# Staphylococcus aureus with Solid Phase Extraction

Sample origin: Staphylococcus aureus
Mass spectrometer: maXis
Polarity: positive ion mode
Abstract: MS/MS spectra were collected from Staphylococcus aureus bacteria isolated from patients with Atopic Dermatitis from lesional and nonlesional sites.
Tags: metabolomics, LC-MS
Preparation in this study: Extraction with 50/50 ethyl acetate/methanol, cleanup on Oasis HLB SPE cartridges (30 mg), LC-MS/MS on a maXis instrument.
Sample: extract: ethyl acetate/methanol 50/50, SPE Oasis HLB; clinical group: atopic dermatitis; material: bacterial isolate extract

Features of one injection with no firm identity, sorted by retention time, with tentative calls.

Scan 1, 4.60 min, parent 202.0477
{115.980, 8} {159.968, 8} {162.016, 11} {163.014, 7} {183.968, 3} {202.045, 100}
Ion formula probably C9H9NNaO3+.

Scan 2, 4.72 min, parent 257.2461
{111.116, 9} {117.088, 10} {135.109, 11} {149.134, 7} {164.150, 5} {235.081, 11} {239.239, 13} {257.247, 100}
Ion formula probably C16H33O2+.

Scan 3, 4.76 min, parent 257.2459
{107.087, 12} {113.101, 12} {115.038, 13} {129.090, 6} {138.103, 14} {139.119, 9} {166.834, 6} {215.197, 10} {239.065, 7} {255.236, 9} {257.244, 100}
Ion formula probably C16H33O2+. This scan alone may not settle the call.

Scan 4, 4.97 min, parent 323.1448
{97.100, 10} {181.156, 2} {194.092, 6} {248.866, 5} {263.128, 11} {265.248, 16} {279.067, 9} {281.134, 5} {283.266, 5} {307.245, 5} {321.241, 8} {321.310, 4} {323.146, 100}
Ion formula probably C15H24NaO6+. This scan alone may not settle the call.

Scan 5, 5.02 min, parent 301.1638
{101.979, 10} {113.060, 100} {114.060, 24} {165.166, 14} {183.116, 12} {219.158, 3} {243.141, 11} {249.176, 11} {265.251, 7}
Tentative formulas, best first: C15H25O6+ (42% of fragment height).

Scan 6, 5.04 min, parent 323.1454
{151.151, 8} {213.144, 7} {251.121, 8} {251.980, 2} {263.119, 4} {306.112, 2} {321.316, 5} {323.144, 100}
Ion formula probably C15H24NaO6+. This scan alone may not settle the call.

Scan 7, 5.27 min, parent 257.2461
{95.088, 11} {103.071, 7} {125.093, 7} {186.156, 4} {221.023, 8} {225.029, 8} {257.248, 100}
Ion formula probably C16H33O2+. This scan alone may not settle the call.

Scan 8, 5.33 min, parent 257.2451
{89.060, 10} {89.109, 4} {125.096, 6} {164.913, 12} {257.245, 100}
Ion formula probably C16H33O2+. This scan alone may not settle the call. Estimated probability 0.77.

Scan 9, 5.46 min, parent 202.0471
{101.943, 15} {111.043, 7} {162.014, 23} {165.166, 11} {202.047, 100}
Ion formula probably C9H9NNaO3+.

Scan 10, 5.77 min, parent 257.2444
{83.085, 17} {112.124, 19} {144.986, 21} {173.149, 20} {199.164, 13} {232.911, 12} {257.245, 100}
Ion formula probably C16H33O2+. This scan alone may not settle the call.

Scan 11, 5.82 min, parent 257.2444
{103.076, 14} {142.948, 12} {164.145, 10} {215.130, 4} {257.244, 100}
Ion formula probably C16H33O2+. This scan alone may not settle the call.

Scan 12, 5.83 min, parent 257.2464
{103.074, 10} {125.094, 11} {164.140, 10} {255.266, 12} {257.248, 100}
Main product ions: 125.094 C8H13O+, 103.074 C5H11O2+. Ion formula probably C16H33O2+.

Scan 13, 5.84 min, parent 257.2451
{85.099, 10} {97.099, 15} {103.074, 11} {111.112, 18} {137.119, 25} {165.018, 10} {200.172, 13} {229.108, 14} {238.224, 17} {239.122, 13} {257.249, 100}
Ion formula probably C16H33O2+. This scan alone may not settle the call.

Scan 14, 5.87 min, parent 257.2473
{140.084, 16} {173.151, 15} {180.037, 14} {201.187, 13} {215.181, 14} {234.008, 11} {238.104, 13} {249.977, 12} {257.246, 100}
Ion formula probably C16H33O2+. This scan alone may not settle the call.

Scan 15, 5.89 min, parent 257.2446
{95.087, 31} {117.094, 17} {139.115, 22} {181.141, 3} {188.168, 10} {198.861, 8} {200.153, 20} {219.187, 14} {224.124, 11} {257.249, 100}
Ion formula probably C16H33O2+. This scan alone may not settle the call.

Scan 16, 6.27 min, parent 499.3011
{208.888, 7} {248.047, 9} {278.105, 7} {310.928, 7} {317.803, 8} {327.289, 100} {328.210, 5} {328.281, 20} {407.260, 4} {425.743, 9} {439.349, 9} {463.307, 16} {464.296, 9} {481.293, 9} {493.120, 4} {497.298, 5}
Peaks explained: 481.293 C23H46O8P+, 327.289 C20H39O3+. Tentatively the lipid LPG 17:0 (C23H47O9P, [M+H]+). Estimated probability 0.53.

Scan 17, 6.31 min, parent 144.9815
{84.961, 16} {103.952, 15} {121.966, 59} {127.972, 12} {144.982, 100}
Ion formula probably C5H2N2NaS+. This scan alone may not settle the call.

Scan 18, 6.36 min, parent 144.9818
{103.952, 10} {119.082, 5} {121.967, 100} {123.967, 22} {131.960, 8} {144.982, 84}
Ion formula probably C5H2N2NaS+. This scan alone may not settle the call. Much of the strong signal is not assigned to this ion.

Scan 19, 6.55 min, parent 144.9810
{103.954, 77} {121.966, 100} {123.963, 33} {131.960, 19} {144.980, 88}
Reads as inorganic or metal-containing ion. Estimated probability 0.80.

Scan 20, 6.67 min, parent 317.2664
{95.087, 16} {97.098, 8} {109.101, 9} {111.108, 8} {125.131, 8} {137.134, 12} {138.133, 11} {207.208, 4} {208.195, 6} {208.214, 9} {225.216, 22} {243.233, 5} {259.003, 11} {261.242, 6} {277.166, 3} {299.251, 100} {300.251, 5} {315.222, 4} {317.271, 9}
Ion formula C18H37O4+; adduct and structure open. This scan alone may not settle the call. Much of the strong signal is not assigned to this ion.

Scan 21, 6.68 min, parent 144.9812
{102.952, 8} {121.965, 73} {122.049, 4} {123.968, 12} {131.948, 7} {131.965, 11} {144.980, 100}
Reads as inorganic or metal-containing ion. Estimated probability 0.80.

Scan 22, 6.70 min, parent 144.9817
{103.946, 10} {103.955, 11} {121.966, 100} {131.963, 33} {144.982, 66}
Reads as inorganic or metal-containing ion. Estimated probability 0.80.
